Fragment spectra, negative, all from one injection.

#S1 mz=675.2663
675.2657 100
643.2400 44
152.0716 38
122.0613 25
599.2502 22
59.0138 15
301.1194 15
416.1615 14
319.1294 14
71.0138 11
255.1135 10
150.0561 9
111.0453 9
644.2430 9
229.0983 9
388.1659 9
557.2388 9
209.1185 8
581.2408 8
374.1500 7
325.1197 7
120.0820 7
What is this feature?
C35H39N4O10-; most likely C35H40N4O10 as [M-H]-. No structure assigned. Class: Tetrapyrroles and derivatives. (p = 0.94). Collision energy 27.5.
Structure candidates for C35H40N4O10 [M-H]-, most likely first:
- Ep-PxB-3, COC(=O)C1C(=O)c2c([nH]c(Cc3[nH]c(C=O)c(C)c3CCO)c2C)C1c1[nH]c(C=C2NC(=O)C(C(O)CO)=C2C)c(C)c1CCC(=O)O (in silico), p=0.18
- something else, p=0.82
Annotated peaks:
- m/z 59.0138 C2H3O2-
- m/z 71.0138 C3H3O2-
- m/z 111.0453 C6H7O2-
- m/z 120.0820 C8H10N-
- m/z 122.0613 C7H8NO-
- m/z 150.0561 C8H8NO2-
- m/z 152.0716 C8H10NO2-
- m/z 209.1185 C12H17O3-
- m/z 229.0983 C13H13N2O2-
- m/z 301.1194 C16H17N2O4-
- m/z 325.1197 C18H17N2O4-
- m/z 374.1500 C19H22N2O6-•
- m/z 388.1659 C20H24N2O6-•
- m/z 416.1615 C24H22N3O4-
- m/z 557.2388 C28H35N3O9-•
- m/z 675.2657 precursor

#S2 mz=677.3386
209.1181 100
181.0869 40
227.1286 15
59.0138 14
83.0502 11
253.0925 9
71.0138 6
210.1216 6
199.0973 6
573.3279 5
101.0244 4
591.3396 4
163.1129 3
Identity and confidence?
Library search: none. No formula scored well. Small ions: 83.0502 C5H7O-, 71.0138 C3H3O2-, 59.0138 C2H3O2-. Collision energy 27.5.

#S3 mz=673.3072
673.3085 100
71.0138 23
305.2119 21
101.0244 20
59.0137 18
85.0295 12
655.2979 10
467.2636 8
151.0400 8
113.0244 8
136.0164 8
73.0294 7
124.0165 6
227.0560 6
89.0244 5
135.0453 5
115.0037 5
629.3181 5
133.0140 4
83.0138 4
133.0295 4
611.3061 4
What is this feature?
Best ion formula, uncertain: C32H49O15-. (p = 0.81). Collision energy 27.5.
Annotated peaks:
- m/z 59.0137 C2H3O2-
- m/z 71.0138 C3H3O2-
- m/z 73.0294 C3H5O2-
- m/z 83.0138 C4H3O2-
- m/z 85.0295 C4H5O2-
- m/z 89.0244 C3H5O3-
- m/z 101.0244 C4H5O3-
- m/z 113.0244 C5H5O3-
- m/z 115.0037 C4H3O4-
- m/z 124.0165 C6H4O3-•
- m/z 133.0140 C4H5O5-
- m/z 133.0295 C8H5O2-
- m/z 135.0453 C8H7O2-
- m/z 136.0164 C7H4O3-•
- m/z 151.0400 C8H7O3-
- m/z 227.0560 C10H11O6-
- m/z 629.3181 C31H49O13- (loss of CO2)
- m/z 655.2979 C32H47O14- (loss of H2O)
- m/z 673.3085 precursor

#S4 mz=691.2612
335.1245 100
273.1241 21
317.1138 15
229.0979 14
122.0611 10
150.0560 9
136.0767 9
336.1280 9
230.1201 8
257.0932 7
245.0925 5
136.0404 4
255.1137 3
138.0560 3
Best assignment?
Best ion formula, uncertain: C35H39N4O11-. Collision energy 27.5.

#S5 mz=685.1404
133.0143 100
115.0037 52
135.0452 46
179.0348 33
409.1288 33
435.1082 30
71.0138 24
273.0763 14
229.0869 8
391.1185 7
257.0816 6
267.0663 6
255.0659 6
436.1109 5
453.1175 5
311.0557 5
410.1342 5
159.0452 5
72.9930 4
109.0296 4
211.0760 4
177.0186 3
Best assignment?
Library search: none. No formula scored well. Small ions: 115.0037 C4H3O4-, 71.0138 C3H3O2-. Collision energy 27.5.

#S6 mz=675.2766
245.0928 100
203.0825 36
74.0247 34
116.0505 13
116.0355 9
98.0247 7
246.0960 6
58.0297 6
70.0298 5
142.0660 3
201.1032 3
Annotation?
Best ion formula, uncertain: C33H43N2O13-. Collision energy 27.5.

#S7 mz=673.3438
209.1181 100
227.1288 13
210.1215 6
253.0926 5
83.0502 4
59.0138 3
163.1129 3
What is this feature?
Probably MGDG 24:4;O4, C33H54O14, as [M-H]-. (p = 0.75). Collision energy 27.5.
Annotated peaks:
- m/z 83.0502 C5H7O-
- m/z 209.1181 C12H17O3-
- m/z 227.1288 C12H19O4-

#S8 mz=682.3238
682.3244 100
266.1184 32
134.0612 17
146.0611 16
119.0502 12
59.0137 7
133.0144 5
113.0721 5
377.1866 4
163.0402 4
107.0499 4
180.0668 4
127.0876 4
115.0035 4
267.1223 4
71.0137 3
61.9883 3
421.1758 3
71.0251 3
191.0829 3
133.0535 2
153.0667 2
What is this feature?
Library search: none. No formula scored well. Small ions: 146.0611 C9H8NO-, 134.0612 C8H8NO-, 127.0876 C6H11N2O-, 119.0502 C8H7O-, 115.0035 C4H3O4-, 113.0721 C5H9N2O-, 71.0251 C2H3N2O-, 71.0137 C3H3O2-, 59.0137 C2H3O2-. Collision energy 27.5.

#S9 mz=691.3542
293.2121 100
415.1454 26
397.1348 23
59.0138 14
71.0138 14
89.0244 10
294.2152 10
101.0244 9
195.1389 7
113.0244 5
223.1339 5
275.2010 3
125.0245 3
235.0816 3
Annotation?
Best ion formula, uncertain: C33H55O15-. (p = 0.80). Collision energy 27.5.
Annotated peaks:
- m/z 59.0138 C2H3O2-
- m/z 71.0138 C3H3O2-
- m/z 89.0244 C3H5O3-
- m/z 101.0244 C4H5O3-
- m/z 113.0244 C5H5O3-
- m/z 195.1389 C12H19O2-
- m/z 223.1339 C13H19O3-
- m/z 293.2121 C18H29O3-

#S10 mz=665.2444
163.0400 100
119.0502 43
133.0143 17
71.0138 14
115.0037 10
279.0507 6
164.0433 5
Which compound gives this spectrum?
C32H41O15-; most likely C32H42O15 as [M-H]-. No structure assigned. (p = 0.75). Collision energy 27.5.
Annotated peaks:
- m/z 71.0138 C3H3O2-
- m/z 115.0037 C4H3O4-
- m/z 119.0502 C8H7O-
- m/z 133.0143 C4H5O5-
- m/z 163.0400 C9H7O3-

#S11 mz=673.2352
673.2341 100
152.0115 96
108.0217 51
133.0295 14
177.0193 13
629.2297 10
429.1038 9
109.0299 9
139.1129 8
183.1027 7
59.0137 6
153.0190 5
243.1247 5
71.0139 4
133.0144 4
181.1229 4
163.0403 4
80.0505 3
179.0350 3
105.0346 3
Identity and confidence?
C30H41O17-; most likely C30H42O17 as [M-H]-. No structure assigned. (p = 0.81). Collision energy 27.5.
Annotated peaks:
- m/z 59.0137 C2H3O2-
- m/z 71.0139 C3H3O2-
- m/z 108.0217 C6H4O2-•
- m/z 109.0299 C6H5O2-
- m/z 133.0144 C4H5O5-
- m/z 133.0295 C8H5O2-
- m/z 139.1129 C9H15O-
- m/z 152.0115 C7H4O4-•
- m/z 153.0190 C7H5O4-
- m/z 177.0193 C9H5O4-
- m/z 183.1027 C10H15O3-
- m/z 243.1247 C12H19O5-
- m/z 429.1038 C18H21O12-
- m/z 673.2341 precursor

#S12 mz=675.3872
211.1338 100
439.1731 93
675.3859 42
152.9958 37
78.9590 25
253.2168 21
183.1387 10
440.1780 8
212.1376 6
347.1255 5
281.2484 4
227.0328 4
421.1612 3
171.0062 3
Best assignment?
Best ion formula, uncertain: C34H60O11P-. (p = 0.51). Collision energy 27.5.
Annotated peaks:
- m/z 78.9590 O3P-
- m/z 152.9958 C3H6O5P-
- m/z 183.1387 C11H19O2-
- m/z 211.1338 C12H19O3-
- m/z 675.3859 precursor

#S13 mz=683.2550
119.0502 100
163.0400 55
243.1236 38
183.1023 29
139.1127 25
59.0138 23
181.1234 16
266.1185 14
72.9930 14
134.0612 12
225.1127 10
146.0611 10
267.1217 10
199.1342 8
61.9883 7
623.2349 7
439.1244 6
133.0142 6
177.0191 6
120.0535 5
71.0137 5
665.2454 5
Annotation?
Best ion formula, uncertain: C32H43O16-. (p = 0.82). Collision energy 27.5.
Annotated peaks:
- m/z 59.0138 C2H3O2-
- m/z 71.0137 C3H3O2-
- m/z 72.9930 C2HO3-
- m/z 119.0502 C8H7O-
- m/z 133.0142 C4H5O5-
- m/z 139.1127 C9H15O-
- m/z 163.0400 C9H7O3-
- m/z 177.0191 C9H5O4-
- m/z 181.1234 C11H17O2-
- m/z 183.1023 C10H15O3-
- m/z 199.1342 C11H19O3-
- m/z 243.1236 C12H19O5-
- m/z 439.1244 C20H23O11-
- m/z 623.2349 C30H39O14- (loss of C2H4O2)
- m/z 665.2454 C32H41O15- (loss of H2O)

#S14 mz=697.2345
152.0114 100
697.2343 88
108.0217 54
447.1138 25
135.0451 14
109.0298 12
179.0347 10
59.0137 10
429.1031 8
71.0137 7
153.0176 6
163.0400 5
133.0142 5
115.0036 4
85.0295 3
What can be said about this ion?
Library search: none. No formula scored well. Small ions: 109.0298 C6H5O2-, 71.0137 C3H3O2-, 59.0137 C2H3O2-. Collision energy 27.5.

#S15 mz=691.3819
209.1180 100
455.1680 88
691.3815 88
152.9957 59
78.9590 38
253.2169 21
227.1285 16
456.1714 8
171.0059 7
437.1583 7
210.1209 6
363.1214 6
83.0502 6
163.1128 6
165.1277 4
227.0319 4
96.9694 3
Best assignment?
Best ion formula, uncertain: C34H60O12P-. Collision energy 27.5.
Annotated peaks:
- m/z 78.9590 O3P-
- m/z 83.0502 C5H7O-
- m/z 152.9957 C3H6O5P-
- m/z 163.1128 C11H15O-
- m/z 171.0059 C3H8O6P-
- m/z 209.1180 C12H17O3-
- m/z 363.1214 C15H24O8P-
- m/z 437.1583 C18H30O10P-
- m/z 691.3815 precursor

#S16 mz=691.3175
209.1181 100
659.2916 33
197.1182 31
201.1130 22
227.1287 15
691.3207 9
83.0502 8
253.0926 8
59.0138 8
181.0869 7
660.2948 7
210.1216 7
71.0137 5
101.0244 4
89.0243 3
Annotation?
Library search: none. No formula scored well. Mass differences fit CH4O to 659.2916. Small ions: 83.0502 C5H7O-, 59.0138 C2H3O2-. Collision energy 27.5.

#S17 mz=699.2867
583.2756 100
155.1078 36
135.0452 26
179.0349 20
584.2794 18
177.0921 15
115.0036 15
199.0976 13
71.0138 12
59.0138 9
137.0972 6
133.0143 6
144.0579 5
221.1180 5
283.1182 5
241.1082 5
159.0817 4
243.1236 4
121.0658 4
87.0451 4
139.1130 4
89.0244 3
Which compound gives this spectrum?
Best ion formula, uncertain: C33H47O16-. (p = 0.83). Collision energy 27.5.
Annotated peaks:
- m/z 59.0138 C2H3O2-
- m/z 71.0138 C3H3O2-
- m/z 115.0036 C4H3O4-
- m/z 121.0658 C8H9O-
- m/z 133.0143 C4H5O5-
- m/z 135.0452 C8H7O2-
- m/z 137.0972 C9H13O-
- m/z 155.1078 C9H15O2-
- m/z 159.0817 C11H11O-
- m/z 177.0921 C11H13O2-
- m/z 179.0349 C9H7O4-
- m/z 199.0976 C10H15O4-
- m/z 221.1180 C13H17O3-
- m/z 241.1082 C12H17O5-
- m/z 243.1236 C12H19O5-

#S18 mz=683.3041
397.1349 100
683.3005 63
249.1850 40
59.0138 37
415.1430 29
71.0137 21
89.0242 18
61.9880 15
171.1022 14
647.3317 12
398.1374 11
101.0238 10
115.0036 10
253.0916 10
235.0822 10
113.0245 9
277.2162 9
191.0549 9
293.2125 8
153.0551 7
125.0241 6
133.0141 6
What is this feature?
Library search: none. No formula scored well. Small ions: 115.0036 C4H3O4-, 113.0245 C5H5O3-, 89.0242 C3H5O3-, 71.0137 C3H3O2-, 59.0138 C2H3O2-. Often a marker: 89.0242 (lactate); isomers are possible. Collision energy 27.5.

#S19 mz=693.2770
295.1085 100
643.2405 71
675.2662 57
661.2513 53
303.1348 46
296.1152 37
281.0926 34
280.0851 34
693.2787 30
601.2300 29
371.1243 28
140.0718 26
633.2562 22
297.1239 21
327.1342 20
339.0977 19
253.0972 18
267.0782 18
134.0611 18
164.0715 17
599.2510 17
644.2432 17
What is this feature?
Ion formula C35H41N4O11-; adduct and structure open. Collision energy 27.5.

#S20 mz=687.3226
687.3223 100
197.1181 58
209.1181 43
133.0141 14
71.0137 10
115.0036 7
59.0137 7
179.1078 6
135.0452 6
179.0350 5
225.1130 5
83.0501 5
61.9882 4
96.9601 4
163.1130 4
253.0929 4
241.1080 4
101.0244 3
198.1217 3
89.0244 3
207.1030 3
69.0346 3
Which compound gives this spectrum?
C33H51O15-; most likely C33H52O15 as [M-H]-. No structure assigned. (p = 0.84). Collision energy 27.5.
Annotated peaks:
- m/z 59.0137 C2H3O2-
- m/z 69.0346 C4H5O-
- m/z 71.0137 C3H3O2-
- m/z 83.0501 C5H7O-
- m/z 89.0244 C3H5O3-
- m/z 101.0244 C4H5O3-
- m/z 115.0036 C4H3O4-
- m/z 133.0141 C4H5O5-
- m/z 135.0452 C8H7O2-
- m/z 163.1130 C11H15O-
- m/z 179.0350 C9H7O4-
- m/z 179.1078 C11H15O2-
- m/z 197.1181 C11H17O3-
- m/z 207.1030 C12H15O3-
- m/z 209.1181 C12H17O3-
- m/z 225.1130 C12H17O4-
- m/z 241.1080 C12H17O5-
- m/z 253.0929 C9H17O8-
- m/z 687.3223 precursor

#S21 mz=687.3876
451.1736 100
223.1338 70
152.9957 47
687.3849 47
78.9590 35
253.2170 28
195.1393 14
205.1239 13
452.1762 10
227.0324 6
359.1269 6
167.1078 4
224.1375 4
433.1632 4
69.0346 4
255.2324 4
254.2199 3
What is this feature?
C35H60O11P-; most likely C35H61O11P as [M-H]-. No structure assigned. Class: Glycerophospholipids. (p = 0.93). Collision energy 27.5.
Annotated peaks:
- m/z 78.9590 O3P-
- m/z 152.9957 C3H6O5P-
- m/z 167.1078 C10H15O2-
- m/z 195.1393 C12H19O2-
- m/z 205.1239 C13H17O2-
- m/z 223.1338 C13H19O3-
- m/z 227.0324 C6H12O7P-
- m/z 359.1269 C16H24O7P-
- m/z 433.1632 C19H30O9P-
- m/z 451.1736 C19H32O10P-
- m/z 687.3849 precursor

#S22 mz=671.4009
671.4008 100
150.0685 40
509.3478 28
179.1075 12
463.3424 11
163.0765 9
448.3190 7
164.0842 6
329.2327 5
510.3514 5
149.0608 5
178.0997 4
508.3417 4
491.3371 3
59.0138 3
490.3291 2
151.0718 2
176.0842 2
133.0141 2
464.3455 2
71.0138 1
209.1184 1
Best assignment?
C35H59O12-; most likely C35H60O12 as [M-H]-. No structure assigned. (p = 0.89). Collision energy 27.5.
Annotated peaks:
- m/z 59.0138 C2H3O2-
- m/z 133.0141 C4H5O5-
- m/z 149.0608 C9H9O2-
- m/z 150.0685 C9H10O2-•
- m/z 163.0765 C10H11O2-
- m/z 164.0842 C10H12O2-•
- m/z 179.1075 C11H15O2-
- m/z 671.4008 precursor

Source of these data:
Organism listed for the study: Solanum nigrum
Acquired on: Q Exactive
Study: Reference metabolome of Solanum nigrum, several tissues, redundant spectra removed
